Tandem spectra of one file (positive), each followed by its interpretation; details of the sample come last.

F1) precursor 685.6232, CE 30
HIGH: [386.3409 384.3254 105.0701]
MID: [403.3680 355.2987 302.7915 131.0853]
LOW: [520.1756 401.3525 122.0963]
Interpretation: Ion formula probably C44H81N2O3+. Retention time: 18.2 min.

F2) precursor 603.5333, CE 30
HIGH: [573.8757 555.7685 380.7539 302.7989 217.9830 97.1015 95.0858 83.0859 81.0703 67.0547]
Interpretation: Ion formula probably C39H71O4+. Retention time: 18.2 min.

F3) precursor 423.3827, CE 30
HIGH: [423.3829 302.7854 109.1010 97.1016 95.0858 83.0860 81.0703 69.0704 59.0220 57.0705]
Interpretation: Ion formula probably C27H51O3+. Retention time: 18.3 min.
Peaks: 423.3829 precursor; 109.1010 C8H13+; 97.1016 C7H13+; 95.0858 C7H11+; 83.0860 C6H11+; 81.0703 C6H9+; 69.0704 C5H9+; 57.0705 C4H9+

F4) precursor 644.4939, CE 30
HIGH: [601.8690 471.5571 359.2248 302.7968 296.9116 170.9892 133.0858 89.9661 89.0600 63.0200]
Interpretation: Ion formula probably C32H70NO11+. Some main peaks are unassigned, so the spectrum may be mixed. Retention time: 18.2 min.

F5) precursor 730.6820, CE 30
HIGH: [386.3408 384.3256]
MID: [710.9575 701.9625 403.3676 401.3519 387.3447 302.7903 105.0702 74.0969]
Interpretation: Formula: undetermined. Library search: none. Retention time: 18.3 min.

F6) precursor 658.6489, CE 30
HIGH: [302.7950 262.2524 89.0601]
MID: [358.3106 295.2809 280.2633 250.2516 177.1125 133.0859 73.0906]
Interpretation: Ion formula probably C44H84NO2+. The spectrum may be mixed. Retention time: 18.1 min.

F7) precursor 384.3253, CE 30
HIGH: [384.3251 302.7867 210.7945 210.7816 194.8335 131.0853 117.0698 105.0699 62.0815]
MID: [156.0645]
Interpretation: Ion formula C26H42NO+; adduct and structure open. This scan alone may not settle the call. Some main peaks are unassigned, so the spectrum may be mixed. Retention time: 18.3 min.

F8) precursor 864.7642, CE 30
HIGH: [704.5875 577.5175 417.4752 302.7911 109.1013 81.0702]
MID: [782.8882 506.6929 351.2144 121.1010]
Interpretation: Ion formula probably C53H102NO7+. This spectrum alone may not be enough to confirm it. Some main peaks are unassigned, so the spectrum may be mixed. Retention time: 18.2 min.

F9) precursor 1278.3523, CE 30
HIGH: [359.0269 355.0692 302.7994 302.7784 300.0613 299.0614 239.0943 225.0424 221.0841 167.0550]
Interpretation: Likely siloxane background ion. Retention time: 18.2 min.

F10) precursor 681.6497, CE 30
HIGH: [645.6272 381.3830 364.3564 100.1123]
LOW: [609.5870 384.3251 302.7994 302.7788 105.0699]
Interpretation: Ion formula C42H85N2O4+; adduct and structure open. Retention time: 18.3 min.

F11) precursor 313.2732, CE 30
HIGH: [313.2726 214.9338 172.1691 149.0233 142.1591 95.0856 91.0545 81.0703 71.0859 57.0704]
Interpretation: Formula: undetermined. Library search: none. The spectrum may be mixed. Retention time: 18.4 min.

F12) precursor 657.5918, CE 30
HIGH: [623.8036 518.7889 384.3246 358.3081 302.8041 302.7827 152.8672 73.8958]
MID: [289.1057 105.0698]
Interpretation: Likely inorganic or metal-containing ion. Retention time: 18.2 min.

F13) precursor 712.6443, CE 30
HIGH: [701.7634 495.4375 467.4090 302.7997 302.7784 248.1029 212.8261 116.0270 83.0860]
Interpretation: Ion formula probably C43H86NO6+. Some main peaks are unassigned, so the spectrum may be mixed. Retention time: 18.3 min.

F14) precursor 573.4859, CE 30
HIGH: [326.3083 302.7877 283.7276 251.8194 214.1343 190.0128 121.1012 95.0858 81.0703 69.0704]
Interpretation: Ion formula probably C37H65O4+. This spectrum alone may not be enough to confirm it. Some main peaks are unassigned, so the spectrum may be mixed. Retention time: 18.2 min.

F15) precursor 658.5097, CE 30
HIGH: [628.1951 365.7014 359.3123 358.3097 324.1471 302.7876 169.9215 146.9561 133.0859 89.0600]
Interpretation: Formula: undetermined. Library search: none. Retention time: 18.4 min.

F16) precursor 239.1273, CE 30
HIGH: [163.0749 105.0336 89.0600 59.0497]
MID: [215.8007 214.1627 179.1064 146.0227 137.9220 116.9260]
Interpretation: Ion formula probably C13H19O4+. This spectrum alone may not be enough to confirm it. Retention time: 18.2 min.
Peaks: 179.1064 C11H15O2+ (loss of C2H4O2); 163.0749 C10H11O2+ (loss of C3H8O2); 105.0336 C7H5O+ (loss of C6H14O3); 89.0600 C4H9O2+ (loss of C9H10O2); 59.0497 C3H7O+ (loss of C10H12O3)

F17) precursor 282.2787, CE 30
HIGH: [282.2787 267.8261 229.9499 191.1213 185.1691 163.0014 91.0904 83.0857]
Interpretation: Ion formula probably C18H36NO+. Retention time: 18.3 min.

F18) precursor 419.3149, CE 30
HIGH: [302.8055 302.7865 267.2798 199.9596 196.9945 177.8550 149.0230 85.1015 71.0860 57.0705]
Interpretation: C26H43O4+; most likely C26H42O4 as [M+H]+. No structure assigned. Some main peaks are unassigned, so the spectrum may be mixed. Retention time: 18.2 min.

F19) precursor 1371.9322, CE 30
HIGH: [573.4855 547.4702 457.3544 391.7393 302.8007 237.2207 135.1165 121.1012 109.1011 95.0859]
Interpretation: Formula: undetermined. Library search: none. Retention time: 18.2 min.

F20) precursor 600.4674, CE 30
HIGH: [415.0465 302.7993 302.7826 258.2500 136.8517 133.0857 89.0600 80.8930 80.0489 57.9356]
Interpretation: Ion formula probably C30H66NO10+. Some main peaks are unassigned, so the spectrum may be mixed. Retention time: 18.2 min.

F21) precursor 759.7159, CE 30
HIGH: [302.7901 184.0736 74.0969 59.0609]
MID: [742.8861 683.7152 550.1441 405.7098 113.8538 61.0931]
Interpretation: Formula: undetermined. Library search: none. Retention time: 18.1 min.

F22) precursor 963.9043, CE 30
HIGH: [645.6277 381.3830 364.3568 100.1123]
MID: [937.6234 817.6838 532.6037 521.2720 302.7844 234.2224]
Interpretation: Formula: undetermined. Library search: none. Retention time: 18.2 min.

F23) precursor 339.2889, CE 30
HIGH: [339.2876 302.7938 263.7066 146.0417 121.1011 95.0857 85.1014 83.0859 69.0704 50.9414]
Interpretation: Ion formula probably C21H39O3+. This spectrum alone may not be enough to confirm it. Retention time: 18.4 min.

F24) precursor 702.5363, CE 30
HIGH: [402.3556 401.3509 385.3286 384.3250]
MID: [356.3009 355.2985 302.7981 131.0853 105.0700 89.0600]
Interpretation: Formula: undetermined. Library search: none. The spectrum may be mixed. Retention time: 18.1 min.

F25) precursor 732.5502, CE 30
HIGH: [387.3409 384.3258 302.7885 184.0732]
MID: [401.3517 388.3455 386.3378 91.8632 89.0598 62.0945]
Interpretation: Formula: undetermined. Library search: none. The spectrum may be mixed. Retention time: 18.2 min.

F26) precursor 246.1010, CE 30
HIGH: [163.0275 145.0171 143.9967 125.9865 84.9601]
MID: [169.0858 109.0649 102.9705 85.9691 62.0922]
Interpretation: Probably not a sample metabolite as such: calcium adduct ion, CaC9H20NO4+. Retention time: 18.3 min.

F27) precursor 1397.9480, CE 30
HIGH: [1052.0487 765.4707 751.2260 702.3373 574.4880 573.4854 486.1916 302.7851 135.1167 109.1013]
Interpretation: Formula: undetermined. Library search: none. Retention time: 18.3 min.

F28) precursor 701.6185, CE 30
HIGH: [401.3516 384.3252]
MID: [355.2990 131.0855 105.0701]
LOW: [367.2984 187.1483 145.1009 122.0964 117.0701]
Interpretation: Ion formula probably C44H81N2O4+. Likely class: Fatty Acyls. Retention time: 18.1 min.
Peaks: 131.0855 C10H11+; 105.0701 C8H9+
Possible structures for C44H80N2O4 [M+H]+ (probability): CCCCCCC(O)CCCCCCCCCCC(=O)NCc1cccc(CNC(=O)CCCCCCCCCCC(O)CCCCCC)c1: 0.50; other: 0.50

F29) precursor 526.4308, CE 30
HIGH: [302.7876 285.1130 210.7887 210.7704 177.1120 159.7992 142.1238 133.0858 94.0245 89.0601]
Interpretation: Ion formula probably C27H60NO8+. This spectrum alone may not be enough to confirm it. Some main peaks are unassigned, so the spectrum may be mixed. Retention time: 18.3 min.

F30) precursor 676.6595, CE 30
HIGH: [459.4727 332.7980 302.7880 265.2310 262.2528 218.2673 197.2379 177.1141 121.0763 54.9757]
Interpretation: Ion formula probably C44H86NO3+. Another ion of the same compound would help confirm this. Some main peaks are unassigned, so the spectrum may be mixed. Retention time: 18.1 min.

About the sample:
Acquired on: Thermo Q Exactive HF-X Orbitrap
Method: data-dependent MS2, positive mode
Run type: pooled QC
Sample: material: Hep3B Cells; chromatography: Reversed phase; Thermo Accucore C30 (150 x 2.1mm,2.6um)
Data set: Hep3B PNPLA3 wild type and PNPLA3(I148M) lipidomics
